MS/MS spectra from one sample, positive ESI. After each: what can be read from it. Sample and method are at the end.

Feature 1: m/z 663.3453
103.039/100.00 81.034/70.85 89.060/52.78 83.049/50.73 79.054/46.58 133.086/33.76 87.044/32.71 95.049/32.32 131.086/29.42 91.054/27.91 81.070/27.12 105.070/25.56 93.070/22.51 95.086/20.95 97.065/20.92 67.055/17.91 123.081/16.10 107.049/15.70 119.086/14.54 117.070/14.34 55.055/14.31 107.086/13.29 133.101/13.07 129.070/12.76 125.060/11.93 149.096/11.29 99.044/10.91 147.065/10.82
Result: By mass alone: 149.096 C10H13O+, 131.086 C10H11+, 129.070 C10H9+, 125.060 C7H9O2+, 123.081 C8H11O+, 119.086 C9H11+, 117.070 C9H9+, 107.086 C8H11+, 107.049 C7H7O+, 105.070 C8H9+, 103.039 C4H7O3+, 99.044 C5H7O2+, 97.065 C6H9O+, 95.086 C7H11+, 95.049 C6H7O+, 93.070 C7H9+, 91.054 C7H7+, 89.060 C4H9O2+, 87.044 C4H7O2+, 83.049 C5H7O+, 81.070 C6H9+, 81.034 C5H5O+, 79.054 C6H7+, 67.055 C5H7+, 55.055 C4H7+. Ranked ion formulas (unconfirmed): C28H55O17+, score 0.09. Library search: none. It comes off at 3.2 min.

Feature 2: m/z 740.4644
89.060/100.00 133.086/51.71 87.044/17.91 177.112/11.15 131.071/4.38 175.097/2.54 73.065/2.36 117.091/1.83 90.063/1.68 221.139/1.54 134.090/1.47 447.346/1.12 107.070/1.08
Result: Likely HO-PEG16-OH, OCCOCCOCCOCCOCCOCCOCCOCCOCCOCCOCCOCCOCCOCCOCCOCCO (C32H66O17, [M+NH4]+). Class: Organooxygen compounds. Confidence 0.84. It comes off at 3.2 min.
Candidates for C32H66O17 [M+NH4]+, with the chance of each: HO-PEG16-OH, OCCOCCOCCOCCOCCOCCOCCOCCOCCOCCOCCOCCOCCOCCOCCOCCO 0.84 | something else 0.16
Peak assignments: 87.044 C4H7O2+ | 89.060 C4H9O2+ from *CCOCCO | 131.071 C6H11O3+

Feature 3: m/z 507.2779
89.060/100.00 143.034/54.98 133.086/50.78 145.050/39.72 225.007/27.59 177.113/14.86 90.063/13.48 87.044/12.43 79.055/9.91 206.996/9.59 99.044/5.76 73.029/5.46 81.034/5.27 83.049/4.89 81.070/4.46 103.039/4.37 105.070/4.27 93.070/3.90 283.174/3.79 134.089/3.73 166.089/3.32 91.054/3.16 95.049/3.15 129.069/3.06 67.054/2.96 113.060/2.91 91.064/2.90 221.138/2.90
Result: By mass alone: 99.044 C5H7O2+, 89.060 C4H9O2+, 87.044 C4H7O2+, 81.034 C5H5O+, 79.055 C6H7+, 73.029 C3H5O2+. Ranked ion formulas (unconfirmed): C28H43O6S+, score 0.26. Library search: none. It comes off at 3.2 min.

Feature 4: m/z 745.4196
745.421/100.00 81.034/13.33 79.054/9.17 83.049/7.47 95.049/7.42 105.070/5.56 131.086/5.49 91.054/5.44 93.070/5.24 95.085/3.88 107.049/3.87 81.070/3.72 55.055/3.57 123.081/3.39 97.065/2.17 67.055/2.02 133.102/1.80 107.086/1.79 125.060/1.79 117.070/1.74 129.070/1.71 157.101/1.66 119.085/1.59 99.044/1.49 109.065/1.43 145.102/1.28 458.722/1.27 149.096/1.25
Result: Likely HO-PEG16-OH, OCCOCCOCCOCCOCCOCCOCCOCCOCCOCCOCCOCCOCCOCCOCCOCCO (C32H66O17, [M+Na]+). Class: Organooxygen compounds. This ion alone may not settle the call. Confidence 0.78. It comes off at 3.2 min.
Peak assignments: 55.055 C4H7+ | 67.055 C5H7+ | 79.054 C6H7+ | 81.034 C5H5O+ | 81.070 C6H9+ | 83.049 C5H7O+ | 91.054 C7H7+ | 93.070 C7H9+ | 95.049 C6H7O+ | 95.085 C7H11+ | 97.065 C6H9O+ | 99.044 C5H7O2+ | 105.070 C8H9+ | 107.049 C7H7O+ | 107.086 C8H11+ | 109.065 C7H9O+ | 117.070 C9H9+ | 119.085 C9H11+ | 123.081 C8H11O+ | 125.060 C7H9O2+ | 129.070 C10H9+ | 131.086 C10H11+ | 145.102 C11H13+ | 149.096 C10H13O+ | 157.101 C12H13+ | 745.421 C32H66NaO17+ (precursor)

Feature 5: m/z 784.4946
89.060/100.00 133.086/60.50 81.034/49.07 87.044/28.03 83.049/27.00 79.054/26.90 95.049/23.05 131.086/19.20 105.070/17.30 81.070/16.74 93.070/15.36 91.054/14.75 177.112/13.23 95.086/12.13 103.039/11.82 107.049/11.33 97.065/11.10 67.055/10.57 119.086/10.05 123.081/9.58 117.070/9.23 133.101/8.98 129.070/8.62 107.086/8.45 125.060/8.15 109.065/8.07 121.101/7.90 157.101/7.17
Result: By mass alone: 157.101 C12H13+, 131.086 C10H11+, 129.070 C10H9+, 125.060 C7H9O2+, 123.081 C8H11O+, 121.101 C9H13+, 119.086 C9H11+, 117.070 C9H9+, 109.065 C7H9O+, 107.086 C8H11+, 107.049 C7H7O+, 105.070 C8H9+, 103.039 C4H7O3+, 97.065 C6H9O+, 95.086 C7H11+, 95.049 C6H7O+, 93.070 C7H9+, 91.054 C7H7+, 89.060 C4H9O2+, 87.044 C4H7O2+, 83.049 C5H7O+, 81.070 C6H9+, 81.034 C5H5O+, 79.054 C6H7+, 67.055 C5H7+. Formula: undetermined. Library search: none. It comes off at 3.2 min.

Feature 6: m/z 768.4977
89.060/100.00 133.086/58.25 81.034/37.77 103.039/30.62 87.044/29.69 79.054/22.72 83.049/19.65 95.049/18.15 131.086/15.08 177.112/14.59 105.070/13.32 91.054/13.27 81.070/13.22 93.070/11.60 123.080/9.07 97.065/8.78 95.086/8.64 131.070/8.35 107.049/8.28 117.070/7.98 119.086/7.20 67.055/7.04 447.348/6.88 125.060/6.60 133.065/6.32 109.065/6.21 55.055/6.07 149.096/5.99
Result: Tentative composition C34H74NO17+. A better scan would help confirm this. Confidence 0.73. It comes off at 3.2 min.
Peak assignments: 55.055 C4H7+ | 67.055 C5H7+ | 79.054 C6H7+ | 81.034 C5H5O+ | 81.070 C6H9+ | 83.049 C5H7O+ | 87.044 C4H7O2+ | 89.060 C4H9O2+ | 91.054 C7H7+ | 93.070 C7H9+ | 95.049 C6H7O+ | 95.086 C7H11+ | 97.065 C6H9O+ | 103.039 C4H7O3+ | 105.070 C8H9+ | 107.049 C7H7O+ | 109.065 C7H9O+ | 117.070 C9H9+ | 119.086 C9H11+ | 123.080 C8H11O+ | 125.060 C7H9O2+ | 131.070 C6H11O3+ | 131.086 C10H11+ | 133.065 C9H9O+ | 149.096 C10H13O+

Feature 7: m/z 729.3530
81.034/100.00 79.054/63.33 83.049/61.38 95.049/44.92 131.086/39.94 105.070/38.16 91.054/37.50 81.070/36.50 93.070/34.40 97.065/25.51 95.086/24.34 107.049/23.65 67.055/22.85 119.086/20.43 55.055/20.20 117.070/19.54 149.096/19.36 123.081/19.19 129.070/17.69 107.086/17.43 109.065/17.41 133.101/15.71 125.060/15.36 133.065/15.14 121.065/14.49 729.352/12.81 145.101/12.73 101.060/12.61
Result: Ranked ion formulas (unconfirmed): C32H57O18+, score 0.87. The first would be C32H56O18 as [M+H]+. If C32H57O18+: fragment formulas: 149.096 C10H13O+, 145.101 C11H13+, 133.065 C9H9O+, 131.086 C10H11+, 129.070 C10H9+, 125.060 C7H9O2+, 123.081 C8H11O+, 121.065 C8H9O+, 119.086 C9H11+, 117.070 C9H9+, 109.065 C7H9O+, 107.086 C8H11+, 107.049 C7H7O+, 105.070 C8H9+, 101.060 C5H9O2+, 97.065 C6H9O+, 95.086 C7H11+, 95.049 C6H7O+, 93.070 C7H9+, 91.054 C7H7+, 83.049 C5H7O+, 81.070 C6H9+, 81.034 C5H5O+, 79.054 C6H7+, 67.055 C5H7+, 55.055 C4H7+. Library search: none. It comes off at 3.2 min.

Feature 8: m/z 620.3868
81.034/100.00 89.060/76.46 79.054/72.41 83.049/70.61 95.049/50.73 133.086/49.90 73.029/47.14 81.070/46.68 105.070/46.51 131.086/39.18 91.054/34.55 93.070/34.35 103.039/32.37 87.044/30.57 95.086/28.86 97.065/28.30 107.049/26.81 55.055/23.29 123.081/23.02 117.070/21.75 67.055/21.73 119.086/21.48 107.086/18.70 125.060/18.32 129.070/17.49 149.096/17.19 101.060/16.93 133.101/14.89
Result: Tentative composition C27H58NO14+. A better scan would help confirm this. Confidence 0.64. It comes off at 3.2 min.
Candidates for C27H54O14 [M+NH4]+, with the chance of each: CCOC(=O)CCOCCOCCOCCOCCOCCOCCOCCOCCOCCOCCOCCO 0.28 | something else 0.72
Peak assignments: 55.055 C4H7+ | 67.055 C5H7+ | 73.029 C3H5O2+ | 79.054 C6H7+ | 81.034 C5H5O+ | 81.070 C6H9+ | 83.049 C5H7O+ | 87.044 C4H7O2+ | 89.060 C4H9O2+ | 91.054 C7H7+ | 93.070 C7H9+ | 95.049 C6H7O+ | 95.086 C7H11+ | 97.065 C6H9O+ | 101.060 C5H9O2+ | 103.039 C4H7O3+ | 105.070 C8H9+ | 107.049 C7H7O+ | 107.086 C8H11+ | 117.070 C9H9+ | 119.086 C9H11+ | 123.081 C8H11O+ | 125.060 C7H9O2+ | 129.070 C10H9+ | 131.086 C10H11+ | 149.096 C10H13O+

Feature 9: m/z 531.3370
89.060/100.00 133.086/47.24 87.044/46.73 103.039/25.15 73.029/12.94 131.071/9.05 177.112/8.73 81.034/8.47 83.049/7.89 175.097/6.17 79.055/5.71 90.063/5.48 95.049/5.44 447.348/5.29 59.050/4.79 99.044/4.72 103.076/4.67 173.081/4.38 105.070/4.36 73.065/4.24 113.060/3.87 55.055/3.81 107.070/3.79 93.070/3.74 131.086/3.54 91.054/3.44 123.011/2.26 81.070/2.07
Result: C24H51O12+; most likely C24H50O12 as [M+H]+. No structure assigned. Class: Organooxygen compounds. Confidence 0.82. It comes off at 3.3 min.
Peak assignments: 59.050 C3H7O+ | 73.029 C3H5O2+ | 73.065 C4H9O+ | 79.055 C6H7+ | 81.034 C5H5O+ | 83.049 C5H7O+ | 87.044 C4H7O2+ | 89.060 C4H9O2+ | 95.049 C6H7O+ | 99.044 C5H7O2+ | 103.039 C4H7O3+ | 103.076 C5H11O2+ | 105.070 C8H9+ | 131.071 C6H11O3+ | 173.081 C8H13O4+ | 175.097 C8H15O4+

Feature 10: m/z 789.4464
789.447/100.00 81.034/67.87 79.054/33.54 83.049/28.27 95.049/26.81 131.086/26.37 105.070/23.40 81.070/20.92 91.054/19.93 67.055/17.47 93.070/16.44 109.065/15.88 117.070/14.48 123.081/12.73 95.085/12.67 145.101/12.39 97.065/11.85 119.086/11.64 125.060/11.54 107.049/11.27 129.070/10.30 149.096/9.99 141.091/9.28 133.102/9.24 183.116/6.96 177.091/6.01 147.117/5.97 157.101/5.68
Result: Likely HO-PEG17-OH, OCCOCCOCCOCCOCCOCCOCCOCCOCCOCCOCCOCCOCCOCCOCCOCCOCCO (C34H70O18, [M+Na]+). Class: Organooxygen compounds. This ion alone may not settle the call. Confidence 0.75. It comes off at 3.3 min.
Peak assignments: 67.055 C5H7+ | 79.054 C6H7+ | 81.034 C5H5O+ | 81.070 C6H9+ | 83.049 C5H7O+ | 91.054 C7H7+ | 93.070 C7H9+ | 95.049 C6H7O+ | 95.085 C7H11+ | 97.065 C6H9O+ | 105.070 C8H9+ | 107.049 C7H7O+ | 109.065 C7H9O+ | 117.070 C9H9+ | 119.086 C9H11+ | 123.081 C8H11O+ | 125.060 C7H9O2+ | 129.070 C10H9+ | 131.086 C10H11+ | 141.091 C8H13O2+ | 145.101 C11H13+ | 147.117 C11H15+ | 149.096 C10H13O+ | 157.101 C12H13+ | 177.091 C11H13O2+ | 183.116 C14H15+ | 789.447 C34H70NaO18+ (precursor)

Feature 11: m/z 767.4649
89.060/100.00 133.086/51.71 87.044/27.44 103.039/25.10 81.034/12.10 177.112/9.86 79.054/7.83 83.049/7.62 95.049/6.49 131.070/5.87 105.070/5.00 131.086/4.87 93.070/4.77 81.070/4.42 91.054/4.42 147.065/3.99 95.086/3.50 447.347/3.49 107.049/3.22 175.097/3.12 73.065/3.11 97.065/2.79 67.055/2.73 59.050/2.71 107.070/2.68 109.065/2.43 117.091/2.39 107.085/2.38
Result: Likely HO-PEG17-OH, OCCOCCOCCOCCOCCOCCOCCOCCOCCOCCOCCOCCOCCOCCOCCOCCOCCO (C34H70O18, [M+H]+). A better scan would help confirm this. Confidence 0.73. It comes off at 3.3 min.
Candidates for C34H70O18 [M+H]+, with the chance of each: HO-PEG17-OH, OCCOCCOCCOCCOCCOCCOCCOCCOCCOCCOCCOCCOCCOCCOCCOCCOCCO 0.73 | something else 0.27
Peak assignments: 79.054 C6H7+ | 81.034 C5H5O+ | 81.070 C6H9+ | 83.049 C5H7O+ | 87.044 C4H7O2+ | 89.060 C4H9O2+ from *CCOCCO | 91.054 C7H7+ | 93.070 C7H9+ | 95.049 C6H7O+ | 103.039 C4H7O3+ | 105.070 C8H9+ | 131.070 C6H11O3+ | 131.086 C10H11+

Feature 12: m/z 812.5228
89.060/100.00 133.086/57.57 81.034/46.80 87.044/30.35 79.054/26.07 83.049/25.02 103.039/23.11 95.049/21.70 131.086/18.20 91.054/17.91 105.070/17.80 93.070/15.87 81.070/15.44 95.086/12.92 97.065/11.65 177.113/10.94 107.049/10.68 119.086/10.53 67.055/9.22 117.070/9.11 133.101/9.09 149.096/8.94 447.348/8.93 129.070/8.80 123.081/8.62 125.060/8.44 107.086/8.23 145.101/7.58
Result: Tentative composition C36H78NO18+. The call may need more than this one scan. Confidence 0.52. It comes off at 3.3 min.
Candidates for C36H74O18 [M+NH4]+, with the chance of each: COCCOCCOCCOCCOCCOCCOCCOCCOCCOCCOCCOCCOCCOCCOCCOCCOCCOC 0.26 | something else 0.74
Peak assignments: 67.055 C5H7+ | 79.054 C6H7+ | 81.034 C5H5O+ | 81.070 C6H9+ | 83.049 C5H7O+ | 87.044 C4H7O2+ | 89.060 C4H9O2+ | 91.054 C7H7+ | 93.070 C7H9+ | 95.049 C6H7O+ | 95.086 C7H11+ | 97.065 C6H9O+ | 103.039 C4H7O3+ | 105.070 C8H9+ | 107.049 C7H7O+ | 107.086 C8H11+ | 117.070 C9H9+ | 119.086 C9H11+ | 123.081 C8H11O+ | 125.060 C7H9O2+ | 129.070 C10H9+ | 131.086 C10H11+ | 145.101 C11H13+ | 149.096 C10H13O+

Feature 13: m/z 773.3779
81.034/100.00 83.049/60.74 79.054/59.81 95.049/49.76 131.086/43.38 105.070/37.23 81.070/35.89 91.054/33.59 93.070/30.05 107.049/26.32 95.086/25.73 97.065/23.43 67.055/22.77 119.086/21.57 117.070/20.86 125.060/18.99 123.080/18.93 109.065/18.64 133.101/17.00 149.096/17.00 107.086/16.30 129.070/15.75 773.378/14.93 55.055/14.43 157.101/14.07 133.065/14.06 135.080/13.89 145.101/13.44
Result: By mass alone: 157.101 C12H13+, 149.096 C10H13O+, 145.101 C11H13+, 135.080 C9H11O+, 131.086 C10H11+, 129.070 C10H9+, 125.060 C7H9O2+, 123.080 C8H11O+, 119.086 C9H11+, 117.070 C9H9+, 109.065 C7H9O+, 107.086 C8H11+, 107.049 C7H7O+, 105.070 C8H9+, 97.065 C6H9O+, 95.086 C7H11+, 95.049 C6H7O+, 93.070 C7H9+, 91.054 C7H7+, 83.049 C5H7O+, 81.070 C6H9+, 81.034 C5H5O+, 79.054 C6H7+, 67.055 C5H7+, 55.055 C4H7+. Formula: undetermined. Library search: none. It comes off at 3.3 min.

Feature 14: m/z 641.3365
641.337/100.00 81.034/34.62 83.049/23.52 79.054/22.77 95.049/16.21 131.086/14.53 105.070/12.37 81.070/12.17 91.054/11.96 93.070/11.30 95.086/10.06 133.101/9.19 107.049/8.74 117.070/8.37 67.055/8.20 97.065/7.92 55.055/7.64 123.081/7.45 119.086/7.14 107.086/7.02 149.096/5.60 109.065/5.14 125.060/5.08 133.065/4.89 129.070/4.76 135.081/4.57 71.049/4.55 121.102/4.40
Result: C27H54NaO15+; most likely C27H54O15 as [M+Na]+. No structure assigned. This ion alone may not settle the call. Confidence 0.82. It comes off at 3.3 min.
Peak assignments: 55.055 C4H7+ | 67.055 C5H7+ | 71.049 C4H7O+ | 79.054 C6H7+ | 81.034 C5H5O+ | 81.070 C6H9+ | 83.049 C5H7O+ | 91.054 C7H7+ | 93.070 C7H9+ | 95.049 C6H7O+ | 95.086 C7H11+ | 97.065 C6H9O+ | 105.070 C8H9+ | 107.049 C7H7O+ | 107.086 C8H11+ | 109.065 C7H9O+ | 117.070 C9H9+ | 119.086 C9H11+ | 121.102 C9H13+ | 123.081 C8H11O+ | 125.060 C7H9O2+ | 129.070 C10H9+ | 131.086 C10H11+ | 133.065 C9H9O+ | 135.081 C9H11O+ | 149.096 C10H13O+ | 641.337 C27H54NaO15+ (precursor)

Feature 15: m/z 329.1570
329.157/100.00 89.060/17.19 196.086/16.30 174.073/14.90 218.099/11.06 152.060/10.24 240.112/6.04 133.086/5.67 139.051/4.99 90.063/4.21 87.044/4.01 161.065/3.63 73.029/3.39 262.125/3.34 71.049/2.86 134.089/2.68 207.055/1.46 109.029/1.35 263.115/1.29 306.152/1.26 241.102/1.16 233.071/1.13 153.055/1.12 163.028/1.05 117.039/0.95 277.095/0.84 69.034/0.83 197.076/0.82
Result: By mass alone: 109.029 C6H5O2+, 89.060 C4H9O2+, 87.044 C4H7O2+, 73.029 C3H5O2+, 71.049 C4H7O+. Formula: undetermined. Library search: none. It comes off at 3.3 min.

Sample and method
MS platform: Q Exactive
Sample: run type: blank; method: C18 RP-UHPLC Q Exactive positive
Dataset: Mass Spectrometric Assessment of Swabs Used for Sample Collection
Tags: Swab, metabolomics, GNPS, feces
Accession: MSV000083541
